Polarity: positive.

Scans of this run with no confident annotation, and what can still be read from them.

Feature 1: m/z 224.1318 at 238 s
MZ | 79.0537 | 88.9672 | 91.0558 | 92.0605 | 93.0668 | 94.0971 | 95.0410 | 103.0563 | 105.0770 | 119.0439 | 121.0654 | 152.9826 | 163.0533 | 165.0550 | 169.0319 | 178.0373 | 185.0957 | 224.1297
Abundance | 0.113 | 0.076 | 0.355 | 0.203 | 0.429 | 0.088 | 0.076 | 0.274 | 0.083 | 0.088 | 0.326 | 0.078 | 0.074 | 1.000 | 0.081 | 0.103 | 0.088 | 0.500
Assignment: Composition C12H18NO3+; not identified further. This scan alone may not settle the call.
Fragment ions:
- 79.0537 = C6H7+ loss of C6H11NO3
- 91.0558 = C7H7+ loss of C5H11NO3
- 121.0654 = C8H9O+ loss of C4H9NO2
- 165.0550 = C9H9O3+ loss of C3H9N
- 224.1297 = C12H18NO3+ (precursor)

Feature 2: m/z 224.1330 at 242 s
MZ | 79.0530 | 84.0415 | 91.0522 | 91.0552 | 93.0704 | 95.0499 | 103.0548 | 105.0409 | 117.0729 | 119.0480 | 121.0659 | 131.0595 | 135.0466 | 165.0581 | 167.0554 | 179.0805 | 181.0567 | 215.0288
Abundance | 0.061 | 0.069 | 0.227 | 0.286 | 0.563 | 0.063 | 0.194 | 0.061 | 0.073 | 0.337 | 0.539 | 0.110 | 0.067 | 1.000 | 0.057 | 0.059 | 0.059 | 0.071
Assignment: Composition C12H18NO3+; not identified further.
Fragment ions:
- 79.0530 = C6H7+ loss of C6H11NO3
- 91.0552 = C7H7+ loss of C5H11NO3
- 93.0704 = C7H9+ loss of C5H9NO3
- 95.0499 = C6H7O+ loss of C6H11NO2
- 103.0548 = C8H7+ loss of C4H11NO3
- 119.0480 = C8H7O+ loss of C4H11NO2
- 121.0659 = C8H9O+ loss of C4H9NO2

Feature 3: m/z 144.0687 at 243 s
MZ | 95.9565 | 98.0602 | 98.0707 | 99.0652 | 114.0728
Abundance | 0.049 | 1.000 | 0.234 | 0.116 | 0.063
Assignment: Ion C6H10NO3+, likely [M+H]+ of C6H9NO3; structure open.
Fragment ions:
- 98.0602 = C5H8NO+ loss of CH2O2

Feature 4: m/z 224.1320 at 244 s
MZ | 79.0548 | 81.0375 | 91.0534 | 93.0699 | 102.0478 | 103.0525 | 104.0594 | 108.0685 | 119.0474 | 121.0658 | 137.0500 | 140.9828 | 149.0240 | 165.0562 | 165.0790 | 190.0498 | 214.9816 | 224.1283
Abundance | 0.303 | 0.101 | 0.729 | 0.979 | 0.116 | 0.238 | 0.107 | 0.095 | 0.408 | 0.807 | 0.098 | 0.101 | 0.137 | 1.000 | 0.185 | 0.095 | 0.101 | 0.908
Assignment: Best ion formula, uncertain: C12H18NO3+.
Fragment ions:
- 79.0548 = C6H7+ loss of C6H11NO3
- 91.0534 = C7H7+ loss of C5H11NO3
- 93.0699 = C7H9+ loss of C5H9NO3
- 103.0525 = C8H7+ loss of C4H11NO3
- 119.0474 = C8H7O+ loss of C4H11NO2
- 121.0658 = C8H9O+ loss of C4H9NO2
- 165.0562 = C9H9O3+ loss of C3H9N
- 224.1283 = C12H18NO3+ (precursor)

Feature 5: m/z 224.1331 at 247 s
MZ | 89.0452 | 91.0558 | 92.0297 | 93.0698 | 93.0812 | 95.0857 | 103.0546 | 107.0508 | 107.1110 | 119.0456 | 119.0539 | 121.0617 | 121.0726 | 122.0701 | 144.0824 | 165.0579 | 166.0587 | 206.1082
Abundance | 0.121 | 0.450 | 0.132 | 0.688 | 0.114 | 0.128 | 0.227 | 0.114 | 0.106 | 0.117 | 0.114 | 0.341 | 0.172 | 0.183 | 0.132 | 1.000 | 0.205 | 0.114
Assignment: Mass differences fit C3H9N to 165.0579. Candidate ion formulas, none certain: C9H22NO3S+, score 0.15.

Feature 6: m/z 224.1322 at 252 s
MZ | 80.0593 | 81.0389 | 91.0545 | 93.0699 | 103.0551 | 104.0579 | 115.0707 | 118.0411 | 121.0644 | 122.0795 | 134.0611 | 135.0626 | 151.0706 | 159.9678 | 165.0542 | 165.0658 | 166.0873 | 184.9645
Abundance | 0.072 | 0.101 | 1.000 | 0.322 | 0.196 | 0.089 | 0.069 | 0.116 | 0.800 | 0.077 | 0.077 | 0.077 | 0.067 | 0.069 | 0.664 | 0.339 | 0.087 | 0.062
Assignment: Best ion formula, uncertain: C12H18NO3+.
Fragment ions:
- 91.0545 = C7H7+ loss of C5H11NO3
- 93.0699 = C7H9+ loss of C5H9NO3
- 103.0551 = C8H7+ loss of C4H11NO3
- 121.0644 = C8H9O+ loss of C4H9NO2
- 122.0795 = C4H12NO3+ loss of C8H6
- 134.0611 = C8H8NO+ loss of C4H10O2
- 165.0542 = C9H9O3+ loss of C3H9N
- 166.0873 = C9H12NO2+ loss of C3H6O

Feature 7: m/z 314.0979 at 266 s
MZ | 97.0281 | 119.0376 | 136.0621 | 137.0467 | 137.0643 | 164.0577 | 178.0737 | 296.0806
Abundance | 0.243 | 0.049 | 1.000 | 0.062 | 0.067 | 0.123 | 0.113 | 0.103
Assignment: [M+H]+ of C11H15N5O4S, probably 5'-Deoxy-5'-(methylsulfinyl)adenosine, C[S+]([O-])CC1OC(n2cnc3c(N)ncnc32)C(O)C1O. Likely class: 5'-deoxyribonucleosides.
Fragment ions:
- 97.0281 = C5H5O2+
- 137.0467 = C5H5N4O+ loss of C6H11NO3S
- 164.0577 = C6H6N5O+ loss of C5H10O3S
- 296.0806 = C11H14N5O3S+ loss of H2O
Chance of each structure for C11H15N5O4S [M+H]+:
- 5'-Deoxy-5'-(methylsulfinyl)adenosine, C[S+]([O-])CC1OC(n2cnc3c(N)ncnc32)C(O)C1O, p=0.70
- something else, p=0.30

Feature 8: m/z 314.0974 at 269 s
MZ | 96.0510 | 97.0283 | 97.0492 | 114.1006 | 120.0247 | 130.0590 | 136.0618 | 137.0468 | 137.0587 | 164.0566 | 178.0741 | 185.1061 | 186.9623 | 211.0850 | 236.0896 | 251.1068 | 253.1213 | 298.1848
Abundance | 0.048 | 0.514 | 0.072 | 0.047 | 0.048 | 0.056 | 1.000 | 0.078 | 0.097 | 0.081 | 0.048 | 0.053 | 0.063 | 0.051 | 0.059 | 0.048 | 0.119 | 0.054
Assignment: [M+H]+ of C11H15N5O4S; best candidate, uncertain: 5'-Deoxy-5'-(methylsulfinyl)adenosine, C[S+]([O-])CC1OC(n2cnc3c(N)ncnc32)C(O)C1O. Likely class: 5'-deoxyribonucleosides. This scan alone may not settle the call.
Fragment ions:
- 97.0283 = C5H5O2+
- 137.0468 = C5H5N4O+ loss of C6H11NO3S
- 137.0587 = C8H9O2+ loss of C3H7N5O2S
- 164.0566 = C6H6N5O+ loss of C5H10O3S
Chance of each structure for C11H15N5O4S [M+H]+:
- 5'-Deoxy-5'-(methylsulfinyl)adenosine, C[S+]([O-])CC1OC(n2cnc3c(N)ncnc32)C(O)C1O, p=0.61
- something else, p=0.39

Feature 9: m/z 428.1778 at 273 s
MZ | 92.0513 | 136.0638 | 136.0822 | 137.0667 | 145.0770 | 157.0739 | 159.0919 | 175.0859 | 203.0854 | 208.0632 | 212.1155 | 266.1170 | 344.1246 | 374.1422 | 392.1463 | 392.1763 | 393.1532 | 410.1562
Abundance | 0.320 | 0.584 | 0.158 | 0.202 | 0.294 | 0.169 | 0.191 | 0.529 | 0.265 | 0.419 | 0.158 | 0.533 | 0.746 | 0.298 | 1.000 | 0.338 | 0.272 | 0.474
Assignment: Mass differences fit 3 H2O to 374.1422.

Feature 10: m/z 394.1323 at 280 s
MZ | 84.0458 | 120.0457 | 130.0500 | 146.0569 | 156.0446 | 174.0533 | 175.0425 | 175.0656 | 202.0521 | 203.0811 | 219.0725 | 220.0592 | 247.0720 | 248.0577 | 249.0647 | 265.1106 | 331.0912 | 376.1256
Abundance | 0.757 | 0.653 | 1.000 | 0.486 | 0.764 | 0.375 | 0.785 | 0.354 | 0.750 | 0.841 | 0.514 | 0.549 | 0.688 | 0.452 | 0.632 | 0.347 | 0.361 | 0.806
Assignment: Fragments with one fitting formula: 84.0458 C4H6NO+. Commonly read as 84.0458 (glutamate or glutamine fragment), though other structures fit. Candidate ion formulas, none certain: C18H22FN3O4P+, score 0.28.

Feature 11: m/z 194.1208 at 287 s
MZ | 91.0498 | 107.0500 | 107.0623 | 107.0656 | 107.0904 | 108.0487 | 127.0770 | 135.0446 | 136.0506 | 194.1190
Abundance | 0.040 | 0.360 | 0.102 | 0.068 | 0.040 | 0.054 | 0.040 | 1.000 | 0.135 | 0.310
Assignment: Best ion formula, uncertain: C11H16NO2+. This scan alone may not settle the call.
Fragment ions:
- 107.0500 = C7H7O+ loss of C4H9NO
- 127.0770 = C7H11O2+ loss of C4H5N
- 135.0446 = C8H7O2+ loss of C3H9N
- 194.1190 = C11H16NO2+ (precursor)

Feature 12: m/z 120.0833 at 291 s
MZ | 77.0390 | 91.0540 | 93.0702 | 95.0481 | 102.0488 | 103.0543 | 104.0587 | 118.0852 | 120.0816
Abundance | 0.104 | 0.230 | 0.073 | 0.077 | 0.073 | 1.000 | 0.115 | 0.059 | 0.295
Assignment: Composition C8H10N+; not identified further. This scan alone may not settle the call.
Fragment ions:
- 77.0390 = C6H5+ loss of C2H5N
- 91.0540 = C7H7+ loss of CH3N
- 93.0702 = C7H9+ loss of HCN
- 103.0543 = C8H7+ loss of NH3
- 120.0816 = C8H10N+ (precursor)

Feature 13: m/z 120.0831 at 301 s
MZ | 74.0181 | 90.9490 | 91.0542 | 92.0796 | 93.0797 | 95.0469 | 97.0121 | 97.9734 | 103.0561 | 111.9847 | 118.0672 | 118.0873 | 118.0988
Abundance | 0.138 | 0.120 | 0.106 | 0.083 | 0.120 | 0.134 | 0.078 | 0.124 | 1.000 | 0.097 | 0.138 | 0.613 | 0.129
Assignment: Mass differences fit NH3 to 103.0561.

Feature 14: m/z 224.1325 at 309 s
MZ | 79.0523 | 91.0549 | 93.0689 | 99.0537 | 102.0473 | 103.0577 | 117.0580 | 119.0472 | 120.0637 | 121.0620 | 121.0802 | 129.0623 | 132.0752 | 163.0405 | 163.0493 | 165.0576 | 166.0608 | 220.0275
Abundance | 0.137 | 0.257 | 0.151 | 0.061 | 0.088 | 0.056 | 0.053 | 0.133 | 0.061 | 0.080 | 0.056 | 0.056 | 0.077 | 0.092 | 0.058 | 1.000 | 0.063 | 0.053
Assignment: Composition C12H18NO3+; not identified further. This scan alone may not settle the call. Much of the strong signal is not assigned to this ion.

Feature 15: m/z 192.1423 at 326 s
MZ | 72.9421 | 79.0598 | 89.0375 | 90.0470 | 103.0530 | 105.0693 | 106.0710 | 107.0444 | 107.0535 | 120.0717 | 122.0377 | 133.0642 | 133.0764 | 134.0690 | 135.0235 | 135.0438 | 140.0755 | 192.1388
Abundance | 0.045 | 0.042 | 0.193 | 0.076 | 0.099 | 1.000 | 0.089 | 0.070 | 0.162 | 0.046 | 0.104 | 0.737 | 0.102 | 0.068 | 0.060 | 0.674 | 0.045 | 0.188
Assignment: Best ion formula, uncertain: C12H18NO+. This scan alone may not settle the call.
Fragment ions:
- 89.0375 = C7H5+ loss of C5H13NO
- 103.0530 = C8H7+ loss of C4H11NO
- 105.0693 = C8H9+ loss of C4H9NO
- 133.0642 = C9H9O+ loss of C3H9N
- 192.1388 = C12H18NO+ (precursor)

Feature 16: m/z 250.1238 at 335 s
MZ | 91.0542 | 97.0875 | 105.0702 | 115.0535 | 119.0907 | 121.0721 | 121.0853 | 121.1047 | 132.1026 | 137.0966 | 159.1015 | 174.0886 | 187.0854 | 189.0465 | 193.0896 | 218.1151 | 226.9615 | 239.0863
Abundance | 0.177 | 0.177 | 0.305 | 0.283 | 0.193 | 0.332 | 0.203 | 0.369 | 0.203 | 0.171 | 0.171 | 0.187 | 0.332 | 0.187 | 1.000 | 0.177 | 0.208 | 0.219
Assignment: Best ion formula, uncertain: C12H16N3O3+. This scan alone may not settle the call. Much of the strong signal is not assigned to this ion.

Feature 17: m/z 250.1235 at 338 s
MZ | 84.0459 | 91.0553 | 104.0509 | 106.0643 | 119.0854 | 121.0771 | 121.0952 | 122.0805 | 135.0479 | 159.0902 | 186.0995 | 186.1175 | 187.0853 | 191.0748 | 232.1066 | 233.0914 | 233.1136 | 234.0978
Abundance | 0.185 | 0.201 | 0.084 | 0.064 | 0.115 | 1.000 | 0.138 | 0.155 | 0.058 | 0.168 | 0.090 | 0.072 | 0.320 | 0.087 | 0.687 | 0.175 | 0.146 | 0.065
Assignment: Best ion formula, uncertain: C12H16N3O3+.
Fragment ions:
- 84.0459 = C4H6NO+ loss of C8H10N2O2
- 91.0553 = C7H7+ loss of C5H9N3O3
- 104.0509 = C7H6N+ loss of C5H10N2O3
- 106.0643 = C7H8N+ loss of C5H8N2O3
- 119.0854 = C9H11+ loss of C3H5N3O3
- 121.0771 = C7H9N2+ loss of C5H7NO3
- 159.0902 = C10H11N2+ loss of C2H5NO3
- 187.0853 = C11H11N2O+ loss of CH5NO2
- 232.1066 = C12H14N3O2+ loss of H2O
- 233.0914 = C12H13N2O3+ loss of NH3
Chance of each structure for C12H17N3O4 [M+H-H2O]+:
- Agaritine, NC(CCC(=O)NNc1ccc(CO)cc1)C(=O)O, p=0.30
- something else, p=0.70

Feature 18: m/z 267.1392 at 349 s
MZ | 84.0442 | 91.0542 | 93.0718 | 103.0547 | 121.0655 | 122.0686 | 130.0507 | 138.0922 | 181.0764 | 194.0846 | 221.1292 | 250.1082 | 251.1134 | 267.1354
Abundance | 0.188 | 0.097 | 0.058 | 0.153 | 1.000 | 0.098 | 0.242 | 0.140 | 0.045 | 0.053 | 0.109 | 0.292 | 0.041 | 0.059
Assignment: Ion C13H19N2O4+, likely [M+H]+ of C13H18N2O4; structure open. This scan alone may not settle the call.
Fragment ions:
- 84.0442 = C4H6NO+ loss of C9H13NO3
- 91.0542 = C7H7+ loss of C6H12N2O4
- 93.0718 = C7H9+ loss of C6H10N2O4
- 103.0547 = C8H7+ loss of C5H12N2O4
- 121.0655 = C8H9O+ loss of C5H10N2O3
- 130.0507 = C5H8NO3+ loss of C8H11NO
- 138.0922 = C8H12NO+ loss of C5H7NO3
- 181.0764 = C12H9N2+ loss of CH10O4
- 221.1292 = C12H17N2O2+ loss of CH2O2
- 250.1082 = C13H16NO4+ loss of NH3
- 267.1354 = C13H19N2O4+ (precursor)
Chance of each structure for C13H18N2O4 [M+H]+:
- gamma-glutamyltyramine, NC(CCC(=O)NCCc1ccc(O)cc1)C(=O)O, p=0.50
- something else, p=0.50

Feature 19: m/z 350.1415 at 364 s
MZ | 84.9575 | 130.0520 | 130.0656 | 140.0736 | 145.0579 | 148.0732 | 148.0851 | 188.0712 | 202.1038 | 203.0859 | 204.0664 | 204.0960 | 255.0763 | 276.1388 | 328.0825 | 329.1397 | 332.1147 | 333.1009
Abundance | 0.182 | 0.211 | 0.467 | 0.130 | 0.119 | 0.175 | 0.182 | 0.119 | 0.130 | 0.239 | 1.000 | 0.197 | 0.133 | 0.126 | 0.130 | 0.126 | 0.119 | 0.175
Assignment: Mass differences fit C2H2O3 to 276.1388.

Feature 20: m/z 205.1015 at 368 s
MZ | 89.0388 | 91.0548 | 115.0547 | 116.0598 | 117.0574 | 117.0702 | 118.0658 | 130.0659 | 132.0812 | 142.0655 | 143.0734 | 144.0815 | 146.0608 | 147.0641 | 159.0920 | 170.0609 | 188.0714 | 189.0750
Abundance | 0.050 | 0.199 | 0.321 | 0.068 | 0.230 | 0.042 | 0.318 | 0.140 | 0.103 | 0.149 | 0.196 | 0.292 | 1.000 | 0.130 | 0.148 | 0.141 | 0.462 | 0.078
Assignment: [M+H]+ of C11H12N2O2, probably Tryptophan, NC(Cc1c[nH]c2ccccc12)C(=O)O. Likely class: Indoles and derivatives.
Fragment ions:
- 89.0388 = C7H5+ loss of C4H8N2O2
- 91.0548 = C7H7+ loss of C4H6N2O2
- 115.0547 = C9H7+ loss of C2H6N2O2
- 117.0702 = C9H9+ loss of C2H4N2O2
- 118.0658 = C8H8N+ loss of C3H5NO2
- 130.0659 = C9H8N+ indolylmethyl (quinolinium)
- 132.0812 = C9H10N+ loss of C2H3NO2
- 142.0655 = C10H8N+ loss of CH5NO2
- 144.0815 = C10H10N+ loss of CH3NO2
- 146.0608 = C9H8NO+ loss of C2H5NO
- 159.0920 = C10H11N2+ tryptophan immonium
- 170.0609 = C11H8NO+ loss of H2O + NH3
- 188.0714 = C11H10NO2+ loss of NH3
Chance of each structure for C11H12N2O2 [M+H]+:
- Tryptophan, NC(Cc1c[nH]c2ccccc12)C(=O)O, p=0.84
- something else, p=0.16

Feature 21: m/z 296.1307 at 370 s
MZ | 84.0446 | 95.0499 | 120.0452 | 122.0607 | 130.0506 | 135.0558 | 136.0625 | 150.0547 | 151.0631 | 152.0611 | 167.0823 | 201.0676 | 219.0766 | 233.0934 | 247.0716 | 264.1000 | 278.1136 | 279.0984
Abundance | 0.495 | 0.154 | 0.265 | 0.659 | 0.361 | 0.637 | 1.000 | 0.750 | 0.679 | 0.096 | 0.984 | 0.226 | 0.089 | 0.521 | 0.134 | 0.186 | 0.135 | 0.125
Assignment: Ion C13H18N3O5+, likely [M+H]+ of C13H17N3O5; structure open.
Fragment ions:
- 84.0446 = C4H6NO+
- 95.0499 = C6H7O+
- 120.0452 = C7H6NO+ loss of C6H12N2O4
- 122.0607 = C7H8NO+ loss of C6H10N2O4
- 130.0506 = C5H8NO3+ loss of C8H10N2O2
- 135.0558 = C7H7N2O+ loss of C6H11NO4
- 150.0547 = C8H8NO2+ loss of C5H10N2O3
- 167.0823 = C8H11N2O2+ loss of C5H7NO3
- 201.0676 = C11H9N2O2+ loss of C2H9NO3
- 219.0766 = C11H11N2O3+ loss of C2H7NO2
- 233.0934 = C12H13N2O3+ loss of CH5NO2
- 247.0716 = C12H11N2O4+ loss of CH7NO
- 264.1000 = C12H14N3O4+ loss of CH4O
- 278.1136 = C13H16N3O4+ loss of H2O
- 279.0984 = C13H15N2O5+ loss of NH3

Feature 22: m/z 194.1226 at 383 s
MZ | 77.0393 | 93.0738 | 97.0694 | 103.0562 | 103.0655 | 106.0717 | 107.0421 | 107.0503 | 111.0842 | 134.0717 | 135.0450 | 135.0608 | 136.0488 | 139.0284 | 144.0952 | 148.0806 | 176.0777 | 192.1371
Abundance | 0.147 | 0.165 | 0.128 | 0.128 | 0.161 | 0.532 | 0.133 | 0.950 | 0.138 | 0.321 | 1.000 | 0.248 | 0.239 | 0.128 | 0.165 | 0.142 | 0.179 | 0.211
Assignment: Mass differences fit C2H6O to 148.0806, C3H9NO2 to 103.0562.

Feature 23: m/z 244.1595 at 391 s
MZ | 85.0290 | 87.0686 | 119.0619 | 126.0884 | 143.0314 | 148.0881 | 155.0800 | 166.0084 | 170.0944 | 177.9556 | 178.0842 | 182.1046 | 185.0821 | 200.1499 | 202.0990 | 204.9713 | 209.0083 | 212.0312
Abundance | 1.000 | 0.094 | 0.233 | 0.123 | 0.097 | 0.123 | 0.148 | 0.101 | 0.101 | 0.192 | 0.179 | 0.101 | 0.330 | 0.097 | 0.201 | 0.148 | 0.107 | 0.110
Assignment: Best ion formula, uncertain: C12H22NO4+. This scan alone may not settle the call. Much of the strong signal is not assigned to this ion.

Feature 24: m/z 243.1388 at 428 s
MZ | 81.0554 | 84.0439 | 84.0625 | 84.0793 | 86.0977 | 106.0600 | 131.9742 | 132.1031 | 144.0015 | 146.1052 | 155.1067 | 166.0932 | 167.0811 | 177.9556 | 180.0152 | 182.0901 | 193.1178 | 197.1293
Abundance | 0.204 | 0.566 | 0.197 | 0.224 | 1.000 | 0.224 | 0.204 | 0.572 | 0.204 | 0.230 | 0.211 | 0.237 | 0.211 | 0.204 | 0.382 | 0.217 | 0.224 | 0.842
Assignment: Fragments with one fitting formula: 86.0977 C5H12N+, 84.0793 C5H10N+. Commonly read as 86.0977 (leucine or isoleucine immonium), 84.0793 (lysine or pipecolate immonium), though other structures fit.

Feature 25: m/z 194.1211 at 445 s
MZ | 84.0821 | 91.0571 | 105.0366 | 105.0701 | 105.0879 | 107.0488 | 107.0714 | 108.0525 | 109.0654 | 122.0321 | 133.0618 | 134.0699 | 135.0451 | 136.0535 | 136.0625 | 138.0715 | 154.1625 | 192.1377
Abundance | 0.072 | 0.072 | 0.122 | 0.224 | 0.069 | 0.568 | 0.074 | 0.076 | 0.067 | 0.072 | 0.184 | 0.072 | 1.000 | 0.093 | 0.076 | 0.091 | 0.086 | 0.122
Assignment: Best ion formula, uncertain: C11H16NO2+.
Fragment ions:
- 84.0821 = C5H10N+ loss of C6H6O2
- 105.0701 = C8H9+ loss of C3H7NO2
- 107.0488 = C7H7O+ loss of C4H9NO
- 109.0654 = C7H9O+ loss of C4H7NO
- 135.0451 = C8H7O2+ loss of C3H9N
